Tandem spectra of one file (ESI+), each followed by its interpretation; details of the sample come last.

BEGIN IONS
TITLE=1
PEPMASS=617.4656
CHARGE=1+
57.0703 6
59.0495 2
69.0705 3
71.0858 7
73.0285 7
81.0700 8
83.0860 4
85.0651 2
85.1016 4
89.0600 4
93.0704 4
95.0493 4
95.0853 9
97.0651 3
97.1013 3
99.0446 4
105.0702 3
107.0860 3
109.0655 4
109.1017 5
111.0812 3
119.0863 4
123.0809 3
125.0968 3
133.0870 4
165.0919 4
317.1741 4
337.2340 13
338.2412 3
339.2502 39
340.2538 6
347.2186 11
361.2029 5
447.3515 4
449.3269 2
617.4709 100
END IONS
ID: Small ions: 119.0863 C9H11+, 111.0812 C7H11O+, 109.1017 C8H13+, 109.0655 C7H9O+, 107.0860 C8H11+, 105.0702 C8H9+, 97.1013 C7H13+, 95.0853 C7H11+, 93.0704 C7H9+, 89.0600 C4H9O2+, 85.1016 C6H13+, 83.0860 C6H11+, 81.0700 C6H9+, 73.0285 C3H5O2+, 71.0858 C5H11+, 69.0705 C5H9+, 59.0495 C3H7O+, 57.0703 C4H9+. No confident formula. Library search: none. Retention time: 349 s.

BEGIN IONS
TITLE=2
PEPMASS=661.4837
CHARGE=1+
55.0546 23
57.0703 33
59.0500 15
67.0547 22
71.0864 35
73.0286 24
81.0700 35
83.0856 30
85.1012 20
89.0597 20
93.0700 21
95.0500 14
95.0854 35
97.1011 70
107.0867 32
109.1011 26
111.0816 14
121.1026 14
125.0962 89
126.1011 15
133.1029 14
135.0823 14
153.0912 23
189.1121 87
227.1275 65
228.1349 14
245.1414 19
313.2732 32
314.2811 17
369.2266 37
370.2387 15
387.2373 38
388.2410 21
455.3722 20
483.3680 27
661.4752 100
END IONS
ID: Small ions: 111.0816 C7H11O+, 109.1011 C8H13+, 107.0867 C8H11+, 97.1011 C7H13+, 95.0854 C7H11+, 95.0500 C6H7O+, 93.0700 C7H9+, 89.0597 C4H9O2+, 85.1012 C6H13+, 83.0856 C6H11+, 81.0700 C6H9+, 73.0286 C3H5O2+, 71.0864 C5H11+, 67.0547 C5H7+, 59.0500 C3H7O+, 57.0703 C4H9+, 55.0546 C4H7+. Often a marker: 89.0597 (polyethylene glycol unit); isomers are possible. No confident formula. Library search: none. Retention time: 350 s.

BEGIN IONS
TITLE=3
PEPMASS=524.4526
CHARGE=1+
57.0703 25 C4H9+
69.0700 6 C5H9+
71.0857 28 C5H11+
73.0650 6 C4H9O+
81.0699 9 C6H9+
83.0855 6 C6H11+
85.1012 18 C6H13+
87.0449 3
89.0596 100
90.0638 4
93.0708 4
95.0856 7 C7H11+
97.1011 8 C7H13+
99.0450 4 C5H7O2+
104.1069 15
107.0857 5 C8H11+
109.1013 6 C8H13+
111.1182 5
119.0871 3
121.1025 4
123.0820 4
133.0860 49
134.0913 3
135.1187 3
161.0979 3
165.0933 4
177.1147 16
181.0885 4
184.0735 19
195.1049 3
207.1050 3
209.1202 4
283.1742 8 C12H27O7+
313.3147 4
447.3462 7
507.4276 9 C28H59O7+ loss of NH3
END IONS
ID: Tentatively CCCCCCCCCCCCCCCCOCCOCCOCCOCCOCCOCCO or a related isomer (C28H58O7, [M+NH4]+). Confidence 0.62. Retention time: 350 s.
Chance of each structure for C28H58O7 [M+NH4]+: CCCCCCCCCCCCCCCCOCCOCCOCCOCCOCCOCCO (0.62) | none of these (0.38)

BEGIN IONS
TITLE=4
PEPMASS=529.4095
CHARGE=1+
57.0703 25 C4H9+
67.0548 10 C5H7+
69.0704 10 C5H9+
71.0857 22 C5H11+
81.0700 37 C6H9+
83.0490 12 C5H7O+
83.0856 18 C6H11+
85.1012 16 C6H13+
87.0442 22 C4H7O2+
95.0489 18 C6H7O+
95.0854 31 C7H11+
97.0648 13 C6H9O+
97.1011 24 C7H13+
99.0440 41 C5H7O2+
107.0862 11 C8H11+
109.0655 11 C7H9O+
109.1012 17 C8H13+
121.1012 14
125.0607 11 C7H9O2+
125.0965 12
127.0764 10 C7H11O2+
131.0854 13 C10H11+
133.1013 18 C10H13+
135.1179 10 C10H15+
145.1010 12 C11H13+
165.0908 20 C10H13O2+
175.1117 13 C12H15O+
183.1014 36 C10H15O3+
189.1125 12 C9H17O4+
191.1065 36 C12H15O2+
193.1227 19 C12H17O2+
209.1173 16 C12H17O3+
211.1338 12 C12H19O3+
227.1300 11
353.3038 13 C22H41O3+
529.4113 100 C30H57O7+ (precursor)
END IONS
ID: Best ion formula, uncertain: C30H57O7+. Another ion of the same compound would help confirm this. Confidence 0.83. Retention time: 350 s.

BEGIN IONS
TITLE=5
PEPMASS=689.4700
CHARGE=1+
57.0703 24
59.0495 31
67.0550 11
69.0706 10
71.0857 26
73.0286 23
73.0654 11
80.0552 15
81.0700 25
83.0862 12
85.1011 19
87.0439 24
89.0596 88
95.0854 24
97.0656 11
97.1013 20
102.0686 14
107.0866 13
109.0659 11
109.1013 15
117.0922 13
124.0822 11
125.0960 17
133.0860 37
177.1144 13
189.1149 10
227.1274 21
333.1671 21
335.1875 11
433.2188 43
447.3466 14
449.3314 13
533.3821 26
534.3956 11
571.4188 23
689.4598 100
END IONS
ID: Small ions: 117.0922 C6H13O2+, 109.1013 C8H13+, 109.0659 C7H9O+, 107.0866 C8H11+, 97.1013 C7H13+, 97.0656 C6H9O+, 95.0854 C7H11+, 89.0596 C4H9O2+, 87.0439 C4H7O2+, 85.1011 C6H13+, 83.0862 C6H11+, 81.0700 C6H9+, 73.0286 C3H5O2+, 71.0857 C5H11+, 69.0706 C5H9+, 67.0550 C5H7+, 59.0495 C3H7O+, 57.0703 C4H9+. Often a marker: 89.0596 (polyethylene glycol unit); isomers are possible. No confident formula. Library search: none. Retention time: 350 s.

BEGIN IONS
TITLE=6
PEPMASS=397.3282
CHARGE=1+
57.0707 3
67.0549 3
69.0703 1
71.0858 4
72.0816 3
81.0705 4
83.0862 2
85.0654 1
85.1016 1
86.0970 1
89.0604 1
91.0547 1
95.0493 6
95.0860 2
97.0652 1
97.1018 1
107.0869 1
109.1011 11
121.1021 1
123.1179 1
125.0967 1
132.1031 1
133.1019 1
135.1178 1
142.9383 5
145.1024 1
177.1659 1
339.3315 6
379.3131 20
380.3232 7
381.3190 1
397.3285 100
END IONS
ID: Best ion formula, uncertain: C24H45O4+. Another ion of the same compound would help confirm this. Retention time: 351 s.

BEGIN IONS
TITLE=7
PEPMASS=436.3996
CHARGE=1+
57.0703 37 C4H9+
67.0549 7 C5H7+
69.0707 20 C5H9+
71.0857 44 C5H11+
81.0700 34 C6H9+
83.0864 17 C6H11+
85.1013 27 C6H13+
89.0596 100
93.0707 22 C7H9+
95.0443 6
95.0499 32 C6H7O+
95.0865 26 C7H11+
97.1020 8 C7H13+
107.0867 15 C8H11+
109.1022 20 C8H13+
111.0448 6 C6H7O2+
111.0815 18 C7H11O+
121.1025 19
133.0859 42
135.0816 18 C9H11O+
135.1179 8 C10H15+
142.9401 21
149.1339 12
153.0927 21
155.0121 8
161.0973 7
177.1138 6
183.0416 25
195.1259 31
266.2610 6
266.2836 31
284.2975 6
311.2617 14
312.3025 15
397.1987 54
419.3794 18
END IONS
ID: Likely formula C24H50O5 ([M+NH4]+, ion C24H54NO5+). This scan alone may not settle the call. Confidence 0.91. Retention time: 351 s.
Chance of each structure for C24H50O5 [M+NH4]+: 2-[2-[2-(2-hexadecoxyethoxy)ethoxy]ethoxy]ethanol, CCCCCCCCCCCCCCCCOCCOCCOCCOCCO (0.30) | none of these (0.70)

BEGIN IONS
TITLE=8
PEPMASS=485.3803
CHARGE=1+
55.0547 14 C4H7+
67.0545 5 C5H7+
69.0702 5 C5H9+
71.0493 5 C4H7O+
79.0542 5 C6H7+
81.0699 11 C6H9+
83.0491 7 C5H7O+
83.0855 9 C6H11+
85.0648 34 C5H9O+
93.0697 6 C7H9+
95.0854 10 C7H11+
99.0439 100 C5H7O2+
100.0473 9
101.0596 43 C5H9O2+
105.0699 12 C8H9+
107.0856 5 C8H11+
113.0596 33 C6H9O2+
114.0632 5
119.0856 9 C9H11+
125.0598 6 C7H9O2+
129.0546 15 C6H9O3+
133.1012 44 C10H13+
134.1047 10
142.9385 7
147.1167 17 C11H15+
151.1117 13 C10H15O+
157.1011 13 C12H13+
165.1273 10 C11H17O+
175.1116 51 C12H15O+
176.1151 12
193.1224 68 C12H17O2+
194.1256 16
211.1327 69 C12H19O3+
212.1360 21
231.0987 9
447.3468 8
END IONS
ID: Likely formula C26H54O6 ([M+Na]+, ion C26H54NaO6+). Another ion of the same compound would help confirm this. Confidence 0.87. Retention time: 351 s.

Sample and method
Source: Homo sapiens
Acquired on: Q Exactive
Preparation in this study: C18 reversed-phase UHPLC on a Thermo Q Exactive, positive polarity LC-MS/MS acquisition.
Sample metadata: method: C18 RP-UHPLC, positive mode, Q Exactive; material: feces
Title: ONR HumanStudy
Keywords: Sleep
